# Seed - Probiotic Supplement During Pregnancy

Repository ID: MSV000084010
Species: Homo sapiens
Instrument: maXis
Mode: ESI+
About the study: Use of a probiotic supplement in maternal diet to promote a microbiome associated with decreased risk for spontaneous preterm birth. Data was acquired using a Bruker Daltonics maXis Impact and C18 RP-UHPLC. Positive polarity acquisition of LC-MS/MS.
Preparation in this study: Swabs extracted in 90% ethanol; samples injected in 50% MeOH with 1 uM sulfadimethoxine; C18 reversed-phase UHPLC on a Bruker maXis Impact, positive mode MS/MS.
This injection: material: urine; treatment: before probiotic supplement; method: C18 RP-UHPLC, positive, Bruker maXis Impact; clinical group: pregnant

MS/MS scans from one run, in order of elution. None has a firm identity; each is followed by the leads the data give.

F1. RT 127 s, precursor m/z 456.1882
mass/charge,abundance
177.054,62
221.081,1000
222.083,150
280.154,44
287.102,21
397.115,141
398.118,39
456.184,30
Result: Mass differences fit C3H9N to 397.115. No formula scored well. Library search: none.

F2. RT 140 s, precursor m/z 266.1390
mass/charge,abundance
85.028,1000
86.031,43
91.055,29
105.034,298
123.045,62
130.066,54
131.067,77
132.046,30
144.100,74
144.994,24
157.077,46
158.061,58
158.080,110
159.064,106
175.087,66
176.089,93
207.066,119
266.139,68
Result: Ion formula C14H20NO4+; adduct and structure open. This scan alone may not settle the call.
Fragment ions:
- 85.028 C4H5O2+
- 105.034 C7H5O+
- 123.045 C7H7O2+
- 130.066 C9H8N+
- 266.139 C14H20NO4+ (precursor)

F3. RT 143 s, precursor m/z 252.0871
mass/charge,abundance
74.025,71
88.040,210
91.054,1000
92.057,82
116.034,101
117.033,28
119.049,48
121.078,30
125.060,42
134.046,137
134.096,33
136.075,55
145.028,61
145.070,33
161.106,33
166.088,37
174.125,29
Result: [M+H]+ of C12H13NO5, probably Phenylacetylaspartic acid, O=C(O)CC(NC(=O)Cc1ccccc1)C(=O)O. Likely class: Carboxylic acids and derivatives.
Candidates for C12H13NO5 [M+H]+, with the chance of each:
- Phenylacetylaspartic acid, O=C(O)CC(NC(=O)Cc1ccccc1)C(=O)O (0.77)
- not listed (0.23)
Fragment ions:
- 74.025 C2H4NO2+
- 88.040 C3H6NO2+
- 91.054 C7H7+ benzyl/tropylium
- 116.034 C4H6NO3+
- 119.049 C8H7O+ (*C(=O)Cc1ccccc1)
- 125.060 C7H9O2+
- 136.075 C8H10NO+ (*NC(=O)Cc1ccccc1)
- 145.028 C9H5O2+

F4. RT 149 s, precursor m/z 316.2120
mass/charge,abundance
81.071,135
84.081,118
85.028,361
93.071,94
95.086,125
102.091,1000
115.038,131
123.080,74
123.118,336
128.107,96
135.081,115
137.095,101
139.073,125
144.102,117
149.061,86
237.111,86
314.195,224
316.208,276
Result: Ion formula probably C16H30NO5+.
Fragment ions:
- 81.071 C6H9+
- 84.081 C5H10N+
- 85.028 C4H5O2+
- 93.071 C7H9+
- 95.086 C7H11+
- 102.091 C5H12NO+
- 115.038 C5H7O3+
- 123.080 C8H11O+
- 123.118 C9H15+
- 128.107 C7H14NO+
- 144.102 C7H14NO2+
- 316.208 C16H30NO5+ (precursor)

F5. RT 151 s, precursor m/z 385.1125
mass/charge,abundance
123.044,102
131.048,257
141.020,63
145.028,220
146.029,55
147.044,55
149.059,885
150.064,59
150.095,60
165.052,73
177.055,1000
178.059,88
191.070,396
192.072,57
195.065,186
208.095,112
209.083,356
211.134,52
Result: Ion formula probably C17H21O10+.
Fragment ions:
- 123.044 C7H7O2+
- 131.048 C9H7O+
- 145.028 C9H5O2+
- 147.044 C9H7O2+
- 149.059 C9H9O2+
- 177.055 C10H9O3+
- 191.070 C11H11O3+
- 195.065 C10H11O4+

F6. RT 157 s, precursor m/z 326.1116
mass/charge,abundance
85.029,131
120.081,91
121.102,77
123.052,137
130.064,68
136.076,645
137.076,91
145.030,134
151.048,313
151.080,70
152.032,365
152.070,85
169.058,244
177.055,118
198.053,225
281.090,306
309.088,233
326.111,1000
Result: [M+Na]+ of C15H17N3O4, probably indol-3-ylacetylglutamine, NC(=O)CCC(NC(=O)Cc1c[nH]c2ccccc12)C(=O)O. Likely class: Carboxylic acids and derivatives.
Candidates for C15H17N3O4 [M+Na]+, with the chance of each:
- indol-3-ylacetylglutamine, NC(=O)CCC(NC(=O)Cc1c[nH]c2ccccc12)C(=O)O (0.71)
- NC(=O)CCC(NC(=O)Cc1cc2ccccc2[nH]1)C(=O)O (0.04)
- not listed (0.25)
Fragment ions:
- 120.081 C8H10N+
- 123.052 C4H8N2NaO+
- 130.064 C9H8N+ indolylmethyl (quinolinium)
- 136.076 C8H10NO+
- 151.048 C5H8N2NaO2+
- 152.032 C5H7NNaO3+
- 169.058 C5H10N2NaO3+
- 177.055 C10H9O3+
- 198.053 C10H9NNaO2+
- 281.090 C14H14N2NaO3+
- 326.111 C15H17N3NaO4+ (precursor)

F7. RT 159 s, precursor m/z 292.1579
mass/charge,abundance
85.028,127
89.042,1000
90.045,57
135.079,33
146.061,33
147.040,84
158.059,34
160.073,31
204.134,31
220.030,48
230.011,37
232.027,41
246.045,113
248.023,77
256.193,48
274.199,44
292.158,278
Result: Ion formula probably C13H26NO4S+. This scan alone may not settle the call.
Fragment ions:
- 85.028 C4H5O2+
- 89.042 C4H9S+
- 292.158 C13H26NO4S+ (precursor)

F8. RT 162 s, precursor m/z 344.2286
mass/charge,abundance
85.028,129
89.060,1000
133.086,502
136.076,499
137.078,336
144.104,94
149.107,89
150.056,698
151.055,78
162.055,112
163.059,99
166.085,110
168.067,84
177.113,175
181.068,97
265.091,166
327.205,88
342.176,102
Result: Ion formula probably C14H34NO8+. This scan alone may not settle the call.
Fragment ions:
- 85.028 C4H5O2+
- 89.060 C4H9O2+
- 133.086 C6H13O3+
- 150.056 C8H8NO2+
- 163.059 C6H11O5+
